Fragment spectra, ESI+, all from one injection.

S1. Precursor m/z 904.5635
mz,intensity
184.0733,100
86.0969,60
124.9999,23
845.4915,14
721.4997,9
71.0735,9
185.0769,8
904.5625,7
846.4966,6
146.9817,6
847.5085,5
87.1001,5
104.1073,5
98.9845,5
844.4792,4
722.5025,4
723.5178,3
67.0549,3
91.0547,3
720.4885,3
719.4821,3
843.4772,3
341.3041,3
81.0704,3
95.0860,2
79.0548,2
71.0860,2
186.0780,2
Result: Losses from the precursor: C3H9N to 845.4915. Fragments with one fitting formula: 86.0969 C5H12N+. RT 3.3 min.

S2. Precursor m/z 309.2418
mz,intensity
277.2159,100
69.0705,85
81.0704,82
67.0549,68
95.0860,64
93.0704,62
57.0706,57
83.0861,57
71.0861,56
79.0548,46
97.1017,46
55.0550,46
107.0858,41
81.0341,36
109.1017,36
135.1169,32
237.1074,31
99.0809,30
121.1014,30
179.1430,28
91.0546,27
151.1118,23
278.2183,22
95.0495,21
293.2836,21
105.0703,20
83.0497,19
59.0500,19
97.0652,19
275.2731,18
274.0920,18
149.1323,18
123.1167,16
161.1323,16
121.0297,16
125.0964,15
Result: A weak lead: FA 18:3;O methyl ester, C19H32O3, [M+H]+. RT 3.3 min.
Assigned peaks: 55.0550 C4H7+ | 57.0706 C4H9+ | 59.0500 C3H7O+ | 67.0549 C5H7+ | 69.0705 C5H9+ | 71.0861 C5H11+ | 79.0548 C6H7+ | 81.0341 C5H5O+ | 81.0704 C6H9+ | 83.0497 C5H7O+ | 83.0861 C6H11+ | 91.0546 C7H7+ | 93.0704 C7H9+ | 95.0495 C6H7O+ | 95.0860 C7H11+ | 97.0652 C6H9O+ | 97.1017 C7H13+ | 99.0809 C6H11O+ | 105.0703 C8H9+ | 107.0858 C8H11+ | 109.1017 C8H13+ | 121.0297 C7H5O2+ (loss of C12H28O) | 121.1014 C9H13+ (loss of C10H20O3) | 123.1167 C9H15+ (loss of C10H18O3) | 125.0964 C8H13O+ (loss of C11H20O2) | 135.1169 C10H15+ (loss of C9H18O3) | 149.1323 C11H17+ (loss of C8H16O3) | 151.1118 C10H15O+ (loss of C9H18O2) | 161.1323 C12H17+ (loss of C7H16O3) | 179.1430 C12H19O+ (loss of C7H14O2) | 277.2159 C18H29O2+ (loss of CH4O)

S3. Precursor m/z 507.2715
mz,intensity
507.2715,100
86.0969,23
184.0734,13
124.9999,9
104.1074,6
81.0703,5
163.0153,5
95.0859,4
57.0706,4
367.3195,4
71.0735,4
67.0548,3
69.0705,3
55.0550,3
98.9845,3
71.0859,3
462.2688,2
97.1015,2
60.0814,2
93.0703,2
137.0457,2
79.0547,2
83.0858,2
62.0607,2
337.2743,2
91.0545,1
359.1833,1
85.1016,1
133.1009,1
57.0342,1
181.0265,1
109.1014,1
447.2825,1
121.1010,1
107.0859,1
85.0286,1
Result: Fragments with one fitting formula: 133.1009 C10H13+, 104.1074 C5H14NO+, 97.1015 C7H13+, 95.0859 C7H11+, 93.0703 C7H9+, 91.0545 C7H7+, 86.0969 C5H12N+, 85.1016 C6H13+, 83.0858 C6H11+, 81.0703 C6H9+, 79.0547 C6H7+, 71.0859 C5H11+, 69.0705 C5H9+, 67.0548 C5H7+, 62.0607 C2H8NO+, 60.0814 C3H10N+, 57.0706 C4H9+, 57.0342 C3H5O+, 55.0550 C4H7+. RT 3.3 min.

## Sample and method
Instrument: Q Exactive
Sample: run type: pooled QC; method: C8 column, positive mode, Q Exactive
Data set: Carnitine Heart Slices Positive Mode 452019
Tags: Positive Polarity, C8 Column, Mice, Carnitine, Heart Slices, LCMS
